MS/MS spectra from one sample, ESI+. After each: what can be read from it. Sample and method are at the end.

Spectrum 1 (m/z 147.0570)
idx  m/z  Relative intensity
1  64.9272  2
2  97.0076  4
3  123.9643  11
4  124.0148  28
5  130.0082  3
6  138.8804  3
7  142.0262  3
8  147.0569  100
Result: Ion formula probably C8H12K+. This ion alone may not settle the call. RT 1.0 min.

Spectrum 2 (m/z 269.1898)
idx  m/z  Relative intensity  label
1  69.9220  4
2  79.0365  4
3  95.0854  6  C7H11+
4  107.0858  4  C8H11+
5  119.0851  5  C9H11+
6  143.0857  7  C11H11+
7  145.1009  18  C11H13+
8  159.1165  22  C12H15+
9  169.1013  8  C13H13+
10  171.1165  6  C13H15+
11  195.1169  10  C15H15+
12  199.1481  11  C15H19+
13  209.1328  9  C16H17+
14  211.1491  6
15  251.1781  25
16  269.1899  100  C19H25O+ precursor
Result: Composition C19H25O+; not identified further. Class: Steroids and steroid derivatives. Estimated probability 1.00. RT 4.9 min.
Ranked candidates: CC12CCC=CC1=CCC1C2=CCC2(C)C(=O)CCC12 as [M+H]+ 9%; CC12CCC3C(=CC=C4CC(O)CCC43C)C1CCC2=O as [M+H-H2O]+ 6%; CC12CCC(O)CC1=CCC1C2CCC2(C)C(=O)CCC12O as [M+H-2H2O]+ 4%; other 81%

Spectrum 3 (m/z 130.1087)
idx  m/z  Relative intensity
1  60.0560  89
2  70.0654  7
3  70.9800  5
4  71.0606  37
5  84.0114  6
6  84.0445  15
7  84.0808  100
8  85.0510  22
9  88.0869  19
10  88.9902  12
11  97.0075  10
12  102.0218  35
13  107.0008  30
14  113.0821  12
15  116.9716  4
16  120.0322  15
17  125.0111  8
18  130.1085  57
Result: C4H12N5+; most likely C4H11N5 as [M+H]+. No structure assigned. RT 0.3 min.

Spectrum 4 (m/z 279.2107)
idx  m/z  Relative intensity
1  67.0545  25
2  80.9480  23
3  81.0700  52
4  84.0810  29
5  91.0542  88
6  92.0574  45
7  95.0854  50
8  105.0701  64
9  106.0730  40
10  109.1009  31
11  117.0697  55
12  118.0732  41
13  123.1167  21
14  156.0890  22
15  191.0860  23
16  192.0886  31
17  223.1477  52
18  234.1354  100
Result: Mass differences fit C4H8 to 223.1477. Small ions: 123.1167 C9H15+, 117.0697 C9H9+, 109.1009 C8H13+, 105.0701 C8H9+, 95.0854 C7H11+, 91.0542 C7H7+, 81.0700 C6H9+, 67.0545 C5H7+. Often a marker: 91.0542 (benzyl or tropylium); isomers are possible. No confident formula. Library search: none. RT 4.4 min.

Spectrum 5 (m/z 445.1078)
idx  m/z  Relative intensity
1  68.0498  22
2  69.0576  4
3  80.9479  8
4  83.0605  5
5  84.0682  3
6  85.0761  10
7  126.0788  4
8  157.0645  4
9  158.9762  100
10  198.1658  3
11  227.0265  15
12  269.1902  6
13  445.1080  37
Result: Small ions: 85.0761 C4H9N2+, 68.0498 C4H6N+. Formula candidates: C23H23Cl2N2O3+ (score 0.43, explains 74%). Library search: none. RT 4.9 min.

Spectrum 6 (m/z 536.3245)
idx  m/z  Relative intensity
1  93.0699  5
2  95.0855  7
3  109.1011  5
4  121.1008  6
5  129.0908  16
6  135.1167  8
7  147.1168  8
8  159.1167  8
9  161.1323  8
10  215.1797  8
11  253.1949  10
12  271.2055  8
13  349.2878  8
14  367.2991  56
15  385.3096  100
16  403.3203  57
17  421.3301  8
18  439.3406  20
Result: Ion formula probably C26H50NO8S+. RT 4.4 min.

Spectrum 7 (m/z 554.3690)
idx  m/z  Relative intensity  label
1  55.9616  4
2  56.0632  4
3  72.0446  31  C3H6NO+
4  84.0442  5  C4H6NO+
5  91.8649  6
6  96.0442  26  C5H6NO+
7  119.1023  4
8  126.0546  12  C6H8NO2+
9  126.1250  4
10  144.0655  19  C6H10NO3+
11  162.0759  100  C6H12NO4+
12  286.7191  5
13  286.7655  5
14  339.2683  6
15  345.3159  6  C24H41O+
16  381.2026  5
Result: C30H52NO8+; most likely C30H51NO8 as [M+H]+. No structure assigned. Class: Steroids and steroid derivatives. Estimated probability 0.89. RT 4.1 min.

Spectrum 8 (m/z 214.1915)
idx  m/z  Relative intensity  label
1  58.9585  2
2  68.9253  3
3  74.0716  2
4  84.9598  5
5  114.1276  25  C7H16N+
6  153.1382  5  C9H17N2+
7  176.9368  4
8  196.1802  20  C11H22N3+
9  204.9330  3
10  214.1913  100  C11H24N3O+ precursor
Result: Ion formula probably C11H24N3O+. This ion alone may not settle the call. Estimated probability 0.87. RT 3.6 min.

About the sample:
Source given for the study: environmental samples
Mass spectrometer: Q Exactive
Study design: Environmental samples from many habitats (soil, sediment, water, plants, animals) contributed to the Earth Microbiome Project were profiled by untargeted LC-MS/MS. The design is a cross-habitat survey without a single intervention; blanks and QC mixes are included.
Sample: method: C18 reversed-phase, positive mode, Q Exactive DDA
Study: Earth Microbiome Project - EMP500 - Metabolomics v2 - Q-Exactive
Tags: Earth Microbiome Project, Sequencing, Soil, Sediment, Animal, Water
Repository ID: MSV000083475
